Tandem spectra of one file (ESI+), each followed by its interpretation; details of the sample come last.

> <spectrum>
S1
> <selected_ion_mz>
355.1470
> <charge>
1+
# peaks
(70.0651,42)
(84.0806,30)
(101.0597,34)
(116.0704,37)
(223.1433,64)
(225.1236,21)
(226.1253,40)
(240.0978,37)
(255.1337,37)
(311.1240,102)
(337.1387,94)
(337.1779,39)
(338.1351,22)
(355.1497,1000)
Small ions: 116.0704 C5H10NO2+, 101.0597 C5H9O2+, 70.0651 C4H8N+. Elutes at 6.9 min.

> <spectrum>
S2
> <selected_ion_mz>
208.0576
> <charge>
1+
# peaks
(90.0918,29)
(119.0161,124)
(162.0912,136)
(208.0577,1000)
Ion formula C8H11NNaO4+; adduct and structure open. Another ion of the same compound would help confirm this. Elutes at 6.8 min.

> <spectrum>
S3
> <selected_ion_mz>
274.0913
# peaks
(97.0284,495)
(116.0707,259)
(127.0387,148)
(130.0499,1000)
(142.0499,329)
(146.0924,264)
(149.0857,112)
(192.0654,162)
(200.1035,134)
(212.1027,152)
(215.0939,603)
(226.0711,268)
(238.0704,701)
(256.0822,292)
Precursor loses H2O to 256.0822, 2 H2O to 238.0704, C5H8O4 to 142.0499. Peaks explained: 238.0704 C11H12NO5+, 142.0499 C6H8NO3+, 130.0499 C5H8NO3+, 97.0284 C5H5O2+. Best ion formula, uncertain: C11H16NO7+. Elutes at 6.5 min.

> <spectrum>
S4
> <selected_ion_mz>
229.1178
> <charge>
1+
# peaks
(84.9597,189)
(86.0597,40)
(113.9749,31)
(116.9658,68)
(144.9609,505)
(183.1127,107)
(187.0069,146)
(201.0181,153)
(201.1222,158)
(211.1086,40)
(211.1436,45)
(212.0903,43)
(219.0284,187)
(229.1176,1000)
Precursor loses CO to 201.1222, CH2O2 to 183.1127. Best ion formula, uncertain: C10H17N2O4+. Another ion of the same compound would help confirm this. Elutes at 6.4 min.

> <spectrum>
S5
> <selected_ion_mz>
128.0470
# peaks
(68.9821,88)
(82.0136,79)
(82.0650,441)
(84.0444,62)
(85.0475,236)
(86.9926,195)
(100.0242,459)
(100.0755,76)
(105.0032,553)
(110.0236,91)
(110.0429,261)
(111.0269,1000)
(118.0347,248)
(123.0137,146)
Small ions: 84.0444 C4H6NO+. Elutes at 6.3 min.

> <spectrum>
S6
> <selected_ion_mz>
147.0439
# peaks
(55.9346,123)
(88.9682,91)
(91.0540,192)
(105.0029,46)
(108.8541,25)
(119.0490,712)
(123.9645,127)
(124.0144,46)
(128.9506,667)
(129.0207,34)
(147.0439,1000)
Precursor loses CO to 119.0490. Main product ions: 119.0490 C8H7O+, 91.0540 C7H7+. Ion formula C9H7O2+; adduct and structure open. Elutes at 5.8 min.

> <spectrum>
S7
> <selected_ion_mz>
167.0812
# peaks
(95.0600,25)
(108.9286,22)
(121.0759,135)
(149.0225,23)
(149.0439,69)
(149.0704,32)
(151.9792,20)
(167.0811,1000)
Precursor loses H2O to 149.0704, CH2O2 to 121.0759. Assigned ions: 149.0704 C8H9N2O+, 121.0759 C7H9N2+, 95.0600 C5H7N2+. Likely formula C8H10N2O2 ([M+H]+, ion C8H11N2O2+). Elutes at 6.6 min.
Chance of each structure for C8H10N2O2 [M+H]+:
  4,5,6,7-tetrahydro-3H-benzimidazole-5-carboxylic acid, O=C(O)C1CCc2nc[nH]c2C1 (13%)
  something else (87%)

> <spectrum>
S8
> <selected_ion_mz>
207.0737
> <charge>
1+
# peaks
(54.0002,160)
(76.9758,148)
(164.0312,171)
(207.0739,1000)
Best ion formula, uncertain: C8H12N2NaO3+. Elutes at 6.5 min.

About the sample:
Species: Homo sapiens
Material: stool
Method: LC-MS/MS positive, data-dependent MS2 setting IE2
Treatment: vegan diet
Extract: wet
Title: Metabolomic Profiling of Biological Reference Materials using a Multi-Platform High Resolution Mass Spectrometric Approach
Keywords: Metabolomics, Biofluid
